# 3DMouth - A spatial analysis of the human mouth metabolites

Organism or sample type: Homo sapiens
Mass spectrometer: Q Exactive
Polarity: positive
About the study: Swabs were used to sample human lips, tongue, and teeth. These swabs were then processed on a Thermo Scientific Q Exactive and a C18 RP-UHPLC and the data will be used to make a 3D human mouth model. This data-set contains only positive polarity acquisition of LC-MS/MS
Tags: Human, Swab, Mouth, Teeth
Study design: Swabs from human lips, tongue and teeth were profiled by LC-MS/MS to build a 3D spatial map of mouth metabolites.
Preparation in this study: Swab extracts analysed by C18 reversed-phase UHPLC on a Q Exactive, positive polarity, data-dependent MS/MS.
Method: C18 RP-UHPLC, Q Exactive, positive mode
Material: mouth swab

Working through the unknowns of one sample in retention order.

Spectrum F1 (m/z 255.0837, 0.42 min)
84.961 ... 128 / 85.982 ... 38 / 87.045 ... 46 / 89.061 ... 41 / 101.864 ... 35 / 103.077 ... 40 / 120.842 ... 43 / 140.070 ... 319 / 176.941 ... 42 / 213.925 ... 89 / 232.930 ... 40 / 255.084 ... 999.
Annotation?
Ion formula probably C10H16NaO6+. This ion alone may not settle the call.

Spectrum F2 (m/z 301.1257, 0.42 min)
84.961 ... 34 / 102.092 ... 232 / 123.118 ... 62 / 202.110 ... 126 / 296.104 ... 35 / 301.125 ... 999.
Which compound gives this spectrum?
Ion formula probably C10H17N6O5+. This ion alone may not settle the call.
Assigned peaks: 301.125 = C10H17N6O5+ precursor | 102.092 = C5H12NO+ loss of C5H5N5O4

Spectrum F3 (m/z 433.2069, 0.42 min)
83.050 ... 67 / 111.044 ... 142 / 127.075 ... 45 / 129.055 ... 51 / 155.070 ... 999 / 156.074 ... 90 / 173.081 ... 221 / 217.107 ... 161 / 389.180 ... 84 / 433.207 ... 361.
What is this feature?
Tentatively 1,4,7,14,17,20-hexaoxacyclohexacosane-8,13,21,26-tetrone, O=C1CCCCC(=O)OCCOCCOC(=O)CCCCC(=O)OCCOCCO1 (C20H32O10, [M+H]+). Class: Carboxylic acids and derivatives.
Chance of each structure for C20H32O10 [M+H]+: 1,4,7,14,17,20-hexaoxacyclohexacosane-8,13,21,26-tetrone, O=C1CCCCC(=O)OCCOCCOC(=O)CCCCC(=O)OCCOCCO1, p=0.67 | none of these, p=0.33
Assigned peaks: 433.207 = C20H33O10+ precursor | 389.180 = C18H29O9+ loss of C2H4O | 217.107 = C10H17O5+ | 173.081 = C8H13O4+ | 155.070 = C8H11O3+ | 129.055 = C6H9O3+ | 127.075 = C7H11O2+ | 111.044 = C6H7O2+ | 83.050 = C5H7O+

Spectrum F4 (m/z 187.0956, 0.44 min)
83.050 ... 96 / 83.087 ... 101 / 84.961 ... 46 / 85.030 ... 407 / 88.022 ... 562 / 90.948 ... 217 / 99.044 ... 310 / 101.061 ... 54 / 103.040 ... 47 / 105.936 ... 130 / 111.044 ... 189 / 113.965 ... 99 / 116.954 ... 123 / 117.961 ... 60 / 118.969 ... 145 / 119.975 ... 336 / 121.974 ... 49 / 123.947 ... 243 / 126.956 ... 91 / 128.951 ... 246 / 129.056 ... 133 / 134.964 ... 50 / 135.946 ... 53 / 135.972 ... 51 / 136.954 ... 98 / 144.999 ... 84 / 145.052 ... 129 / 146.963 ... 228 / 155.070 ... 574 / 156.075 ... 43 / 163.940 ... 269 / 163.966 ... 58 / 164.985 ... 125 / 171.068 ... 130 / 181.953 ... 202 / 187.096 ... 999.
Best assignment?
Ion formula probably C9H15O4+.

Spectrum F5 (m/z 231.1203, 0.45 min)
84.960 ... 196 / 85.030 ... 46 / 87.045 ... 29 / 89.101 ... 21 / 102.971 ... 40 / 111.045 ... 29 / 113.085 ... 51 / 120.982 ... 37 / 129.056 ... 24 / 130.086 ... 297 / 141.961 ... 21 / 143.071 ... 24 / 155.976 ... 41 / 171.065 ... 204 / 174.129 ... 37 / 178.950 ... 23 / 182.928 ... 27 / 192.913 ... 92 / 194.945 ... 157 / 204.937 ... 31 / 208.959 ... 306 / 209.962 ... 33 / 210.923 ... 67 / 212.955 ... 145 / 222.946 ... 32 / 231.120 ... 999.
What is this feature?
Ion formula probably C9H20NaO5+. A better scan would help confirm this.

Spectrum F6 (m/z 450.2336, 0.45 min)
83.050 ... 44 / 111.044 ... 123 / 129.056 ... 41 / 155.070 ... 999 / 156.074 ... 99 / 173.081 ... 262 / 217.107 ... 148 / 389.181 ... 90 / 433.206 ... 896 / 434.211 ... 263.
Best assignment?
[M+NH4]+ of C20H32O10, probably 1,4,7,14,17,20-hexaoxacyclohexacosane-8,13,21,26-tetrone, O=C1CCCCC(=O)OCCOCCOC(=O)CCCCC(=O)OCCOCCO1. Class: Carboxylic acids and derivatives.
Chance of each structure for C20H32O10 [M+NH4]+: 1,4,7,14,17,20-hexaoxacyclohexacosane-8,13,21,26-tetrone, O=C1CCCCC(=O)OCCOCCOC(=O)CCCCC(=O)OCCOCCO1, p=0.74 | none of these, p=0.26
Assigned peaks: 433.206 = C20H33O10+ loss of NH3 | 389.181 = C18H29O9+ loss of C2H7NO | 217.107 = C10H17O5+ | 173.081 = C8H13O4+ | 155.070 = C8H11O3+ | 129.056 = C6H9O3+ | 111.044 = C6H7O2+ | 83.050 = C5H7O+

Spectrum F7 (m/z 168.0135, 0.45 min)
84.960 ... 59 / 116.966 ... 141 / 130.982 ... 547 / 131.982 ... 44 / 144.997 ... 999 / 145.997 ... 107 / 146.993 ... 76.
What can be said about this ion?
Likely inorganic or metal-containing ion. A better scan would help confirm this.

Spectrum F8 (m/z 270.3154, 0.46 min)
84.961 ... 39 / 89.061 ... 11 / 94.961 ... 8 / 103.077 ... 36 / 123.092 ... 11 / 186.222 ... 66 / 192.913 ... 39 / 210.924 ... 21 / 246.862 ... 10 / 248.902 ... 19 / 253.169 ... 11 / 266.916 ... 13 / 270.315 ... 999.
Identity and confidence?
Ion formula C18H40N+; adduct and structure open. A better scan would help confirm this.

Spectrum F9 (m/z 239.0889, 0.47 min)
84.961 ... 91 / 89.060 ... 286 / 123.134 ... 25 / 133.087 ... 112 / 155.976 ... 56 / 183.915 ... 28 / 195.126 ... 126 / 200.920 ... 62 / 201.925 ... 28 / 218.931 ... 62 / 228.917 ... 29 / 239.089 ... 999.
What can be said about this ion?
Ion formula C10H16NaO5+; adduct and structure open. This ion alone may not settle the call.

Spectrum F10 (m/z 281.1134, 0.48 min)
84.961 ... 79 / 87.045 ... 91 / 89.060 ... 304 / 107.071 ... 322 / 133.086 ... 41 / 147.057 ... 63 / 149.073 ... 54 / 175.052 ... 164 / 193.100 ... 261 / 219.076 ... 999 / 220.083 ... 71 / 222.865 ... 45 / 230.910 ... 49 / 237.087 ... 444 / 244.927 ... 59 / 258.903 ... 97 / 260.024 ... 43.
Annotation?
Ion formula probably C13H17N2O5+. A better scan would help confirm this.
Chance of each structure for C13H18N2O6 [M+H-H2O]+: Cc1ccc(NC(=O)OCCO)cc1NC(=O)OCCO, p=0.16 | none of these, p=0.84
Assigned peaks: 237.087 = C11H13N2O4+ loss of C2H4O | 219.076 = C11H11N2O3+ loss of C2H6O2 | 175.052 = C9H7N2O2+ loss of C4H10O3 | 147.057 = C8H7N2O+ loss of C5H10O4 | 133.086 = C6H13O3+ loss of C7H4N2O2 | 107.071 = C4H11O3+ loss of C9H6N2O2 | 89.060 = C4H9O2+ loss of C9H8N2O3 | 87.045 = C4H7O2+ loss of C9H10N2O3

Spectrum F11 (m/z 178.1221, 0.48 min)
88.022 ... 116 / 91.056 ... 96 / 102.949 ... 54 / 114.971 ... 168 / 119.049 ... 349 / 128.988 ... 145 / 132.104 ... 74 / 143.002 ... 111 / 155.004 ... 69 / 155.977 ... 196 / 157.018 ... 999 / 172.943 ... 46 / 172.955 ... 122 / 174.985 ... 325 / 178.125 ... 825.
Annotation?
Ion formula probably C11H16NO+. A better scan would help confirm this. Some main peaks are unassigned, so the spectrum may be mixed.

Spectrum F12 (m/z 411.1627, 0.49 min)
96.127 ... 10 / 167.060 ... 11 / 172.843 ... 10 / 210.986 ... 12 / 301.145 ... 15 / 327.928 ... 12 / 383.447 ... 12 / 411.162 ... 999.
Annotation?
Ion formula probably C18H28NaO9+. This ion alone may not settle the call.

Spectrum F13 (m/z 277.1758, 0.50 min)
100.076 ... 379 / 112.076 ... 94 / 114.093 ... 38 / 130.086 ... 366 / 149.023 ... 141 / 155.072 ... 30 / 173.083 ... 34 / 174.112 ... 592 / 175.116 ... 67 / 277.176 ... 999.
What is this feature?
Ion C12H25N2O5+, likely [M+H]+ of C12H24N2O5; structure open. Class: Oxazinanes. A better scan would help confirm this.
Chance of each structure for C12H24N2O5 [M+H]+: [O-][N+]1(CCOCC[N+]2([O-])CCOCC2)CCOCC1 (in silico), p=0.12 | 4-[2-(2-morpholin-4-yloxyethoxy)ethoxy]morpholine, C(CON1CCOCC1)OCCON1CCOCC1, p=0.03 | none of these, p=0.85
Assigned peaks: 277.176 = C12H25N2O5+ precursor | 174.112 = C8H16NO3+ loss of C4H9NO2 | 149.023 = C8H5O3+ loss of C4H20N2O2 | 130.086 = C6H12NO2+ loss of C6H13NO3 | 114.093 = C6H12NO+ loss of C6H13NO4 | 112.076 = C6H10NO+ loss of C6H15NO4 | 100.076 = C5H10NO+ loss of C7H15NO4

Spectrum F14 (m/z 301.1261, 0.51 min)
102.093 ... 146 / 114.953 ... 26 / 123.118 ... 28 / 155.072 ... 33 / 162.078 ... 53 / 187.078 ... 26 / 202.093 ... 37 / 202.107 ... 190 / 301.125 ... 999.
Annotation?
By mass alone: 123.118 C9H15+. Formula: undetermined. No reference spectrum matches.

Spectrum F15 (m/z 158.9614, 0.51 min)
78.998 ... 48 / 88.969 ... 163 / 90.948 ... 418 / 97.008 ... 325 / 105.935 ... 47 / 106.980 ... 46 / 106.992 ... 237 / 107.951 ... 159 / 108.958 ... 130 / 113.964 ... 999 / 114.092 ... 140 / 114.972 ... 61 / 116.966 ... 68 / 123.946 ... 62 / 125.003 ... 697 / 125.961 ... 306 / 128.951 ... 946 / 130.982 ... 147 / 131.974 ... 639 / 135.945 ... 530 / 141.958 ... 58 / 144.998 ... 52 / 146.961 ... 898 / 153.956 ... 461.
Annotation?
Likely inorganic or metal-containing ion.

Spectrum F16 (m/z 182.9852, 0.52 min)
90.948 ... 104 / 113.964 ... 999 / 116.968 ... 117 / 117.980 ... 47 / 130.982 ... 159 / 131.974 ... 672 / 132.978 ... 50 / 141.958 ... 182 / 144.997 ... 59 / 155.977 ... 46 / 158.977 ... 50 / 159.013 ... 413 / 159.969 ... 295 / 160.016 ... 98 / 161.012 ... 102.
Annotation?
Likely inorganic or metal-containing ion.
